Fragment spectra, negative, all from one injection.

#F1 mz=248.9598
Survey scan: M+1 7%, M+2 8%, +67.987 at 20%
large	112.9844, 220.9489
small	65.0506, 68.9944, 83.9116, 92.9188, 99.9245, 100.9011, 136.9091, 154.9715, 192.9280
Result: Likely inorganic or metal-containing ion. Elutes at 142 s. CE 40.

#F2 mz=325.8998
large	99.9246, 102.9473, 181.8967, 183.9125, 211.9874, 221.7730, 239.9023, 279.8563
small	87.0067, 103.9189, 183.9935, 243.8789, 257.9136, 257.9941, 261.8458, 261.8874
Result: Likely inorganic or metal-containing ion. The spectrum may be mixed. Elutes at 142 s. CE 40.

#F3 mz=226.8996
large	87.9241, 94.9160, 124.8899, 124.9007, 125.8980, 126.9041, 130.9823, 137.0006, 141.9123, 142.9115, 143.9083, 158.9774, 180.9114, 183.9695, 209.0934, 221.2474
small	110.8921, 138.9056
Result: Likely inorganic or metal-containing ion. The spectrum may be mixed. Elutes at 142 s. CE 40.

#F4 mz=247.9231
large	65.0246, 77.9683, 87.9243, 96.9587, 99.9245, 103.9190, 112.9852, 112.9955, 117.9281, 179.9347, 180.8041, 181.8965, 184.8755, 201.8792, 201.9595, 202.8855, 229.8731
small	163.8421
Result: Likely inorganic or metal-containing ion. The spectrum may be mixed. Elutes at 142 s. CE 40.

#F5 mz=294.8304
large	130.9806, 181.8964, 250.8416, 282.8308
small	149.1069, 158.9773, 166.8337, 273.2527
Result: Likely inorganic or metal-containing ion. The spectrum may be mixed. Elutes at 142 s. CE 40.

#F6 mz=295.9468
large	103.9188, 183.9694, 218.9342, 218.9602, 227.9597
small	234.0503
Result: Likely inorganic or metal-containing ion. The spectrum may be mixed. Elutes at 142 s. CE 40.

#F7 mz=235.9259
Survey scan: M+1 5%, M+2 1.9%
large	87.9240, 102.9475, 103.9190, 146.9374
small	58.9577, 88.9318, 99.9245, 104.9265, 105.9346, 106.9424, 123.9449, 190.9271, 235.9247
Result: Likely inorganic or metal-containing ion. Elutes at 142 s. CE 40.

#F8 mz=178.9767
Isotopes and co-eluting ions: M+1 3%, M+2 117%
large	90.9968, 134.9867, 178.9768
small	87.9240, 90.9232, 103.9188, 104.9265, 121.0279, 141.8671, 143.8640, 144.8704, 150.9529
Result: Likely inorganic or metal-containing ion. Elutes at 142 s. CE 40.

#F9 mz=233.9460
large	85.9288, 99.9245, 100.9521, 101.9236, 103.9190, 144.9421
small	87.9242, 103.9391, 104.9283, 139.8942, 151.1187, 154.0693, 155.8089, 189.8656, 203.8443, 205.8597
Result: Likely inorganic or metal-containing ion. The spectrum may be mixed. Elutes at 142 s. CE 40.

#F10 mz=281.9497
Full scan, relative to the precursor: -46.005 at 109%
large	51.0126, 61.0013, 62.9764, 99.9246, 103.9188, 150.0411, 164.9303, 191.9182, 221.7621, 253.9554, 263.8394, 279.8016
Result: Likely inorganic or metal-containing ion. Elutes at 142 s. CE 40.

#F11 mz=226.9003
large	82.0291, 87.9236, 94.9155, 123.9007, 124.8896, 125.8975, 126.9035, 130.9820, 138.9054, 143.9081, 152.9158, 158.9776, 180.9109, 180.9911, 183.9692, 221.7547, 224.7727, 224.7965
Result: Likely inorganic or metal-containing ion. The spectrum may be mixed. Elutes at 143 s. CE 40.

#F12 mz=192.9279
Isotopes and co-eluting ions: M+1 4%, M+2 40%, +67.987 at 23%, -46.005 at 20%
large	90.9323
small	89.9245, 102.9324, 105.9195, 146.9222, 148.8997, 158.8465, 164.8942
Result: Likely inorganic or metal-containing ion. Elutes at 143 s. CE 40.

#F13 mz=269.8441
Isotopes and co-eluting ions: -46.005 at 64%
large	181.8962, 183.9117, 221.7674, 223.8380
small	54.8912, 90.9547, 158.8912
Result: Likely inorganic or metal-containing ion. Elutes at 143 s. CE 40.

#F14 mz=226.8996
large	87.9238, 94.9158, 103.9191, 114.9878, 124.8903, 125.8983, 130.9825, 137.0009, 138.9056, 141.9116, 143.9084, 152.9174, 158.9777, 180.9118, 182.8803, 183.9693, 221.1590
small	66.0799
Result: Likely inorganic or metal-containing ion. The spectrum may be mixed. Elutes at 143 s. CE 40.

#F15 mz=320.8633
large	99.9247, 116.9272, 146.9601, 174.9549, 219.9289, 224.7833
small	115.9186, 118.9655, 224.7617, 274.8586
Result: Likely inorganic or metal-containing ion. The spectrum may be mixed. Elutes at 143 s. CE 40.

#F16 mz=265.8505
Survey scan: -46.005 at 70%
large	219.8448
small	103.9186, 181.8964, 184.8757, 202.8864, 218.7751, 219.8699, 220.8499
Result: Likely inorganic or metal-containing ion. Elutes at 143 s. CE 40.

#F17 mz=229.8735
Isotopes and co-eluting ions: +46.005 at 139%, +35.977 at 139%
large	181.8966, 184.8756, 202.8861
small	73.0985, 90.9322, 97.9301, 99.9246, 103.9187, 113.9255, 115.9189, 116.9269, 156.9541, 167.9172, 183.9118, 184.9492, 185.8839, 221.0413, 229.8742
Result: Likely inorganic or metal-containing ion. Elutes at 144 s. CE 40.

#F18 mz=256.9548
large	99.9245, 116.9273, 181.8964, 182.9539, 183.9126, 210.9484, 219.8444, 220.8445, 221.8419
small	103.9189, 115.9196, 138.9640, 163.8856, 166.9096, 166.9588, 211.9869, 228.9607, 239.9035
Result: Likely inorganic or metal-containing ion. The spectrum may be mixed. Elutes at 144 s. CE 40.

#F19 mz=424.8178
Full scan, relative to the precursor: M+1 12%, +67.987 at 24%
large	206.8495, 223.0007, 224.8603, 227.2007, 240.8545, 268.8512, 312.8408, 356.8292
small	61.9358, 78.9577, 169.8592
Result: Likely inorganic or metal-containing ion. Elutes at 144 s. CE 40.

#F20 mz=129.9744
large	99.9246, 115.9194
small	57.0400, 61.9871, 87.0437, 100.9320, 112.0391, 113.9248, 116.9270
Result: Likely inorganic or metal-containing ion. The spectrum may be mixed. Elutes at 144 s. CE 40.

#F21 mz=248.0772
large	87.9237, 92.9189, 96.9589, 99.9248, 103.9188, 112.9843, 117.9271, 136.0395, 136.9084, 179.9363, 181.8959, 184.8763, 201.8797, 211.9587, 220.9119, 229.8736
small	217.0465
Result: Likely inorganic or metal-containing ion. The spectrum may be mixed. Elutes at 144 s. CE 40.

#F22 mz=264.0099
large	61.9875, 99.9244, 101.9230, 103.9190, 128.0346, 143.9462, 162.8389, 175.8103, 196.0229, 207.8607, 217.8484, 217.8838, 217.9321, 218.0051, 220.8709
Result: Likely inorganic or metal-containing ion. The spectrum may be mixed. Elutes at 144 s. CE 40.

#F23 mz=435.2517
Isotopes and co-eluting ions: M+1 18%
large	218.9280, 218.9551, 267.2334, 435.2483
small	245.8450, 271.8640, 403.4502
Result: Best ion formula, uncertain: C21H40O7P-. Some main peaks are unassigned, so the spectrum may be mixed. Elutes at 144 s. CE 40.

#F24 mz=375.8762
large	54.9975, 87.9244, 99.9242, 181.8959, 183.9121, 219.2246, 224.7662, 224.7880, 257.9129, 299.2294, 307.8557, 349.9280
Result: Likely inorganic or metal-containing ion. The spectrum may be mixed. Elutes at 144 s. CE 40.

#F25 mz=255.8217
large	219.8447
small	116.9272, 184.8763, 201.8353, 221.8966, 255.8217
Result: Likely inorganic or metal-containing ion. Elutes at 144 s. CE 40.

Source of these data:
Sample origin: Edwardsiella tarda
Acquired on: Agilent 6470A
Sample metadata: medium: M9 minimal medium; strain: ATCC 15947; time: 5 h; treatment: control (no arginine); material: Bacterial cells; sample source: Wild-type
Study: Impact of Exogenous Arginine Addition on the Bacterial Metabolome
